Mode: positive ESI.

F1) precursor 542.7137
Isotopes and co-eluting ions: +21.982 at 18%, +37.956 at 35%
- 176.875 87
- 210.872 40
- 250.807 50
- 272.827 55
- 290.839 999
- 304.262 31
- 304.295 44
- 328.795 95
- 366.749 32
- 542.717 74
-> Likely inorganic or metal-containing ion. Confidence 0.80. Retention time: 986 s. Energy setting: 40.

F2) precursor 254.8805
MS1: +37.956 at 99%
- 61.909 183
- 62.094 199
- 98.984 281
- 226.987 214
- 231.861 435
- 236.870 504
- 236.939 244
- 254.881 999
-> Likely inorganic or metal-containing ion. Confidence 0.65. Retention time: 986 s. Energy setting: 40.

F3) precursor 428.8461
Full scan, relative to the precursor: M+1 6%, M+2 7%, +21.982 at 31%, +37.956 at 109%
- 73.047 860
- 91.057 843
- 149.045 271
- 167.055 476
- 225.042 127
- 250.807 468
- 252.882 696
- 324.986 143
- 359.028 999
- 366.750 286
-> Likely siloxane background ion. Confidence 0.95. Retention time: 986 s. Energy setting: 40.

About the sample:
Acquired on: Thermo Q Exactive HF-X Orbitrap
Run type: pooled QC
Method: data-dependent MS/MS, positive mode
Sample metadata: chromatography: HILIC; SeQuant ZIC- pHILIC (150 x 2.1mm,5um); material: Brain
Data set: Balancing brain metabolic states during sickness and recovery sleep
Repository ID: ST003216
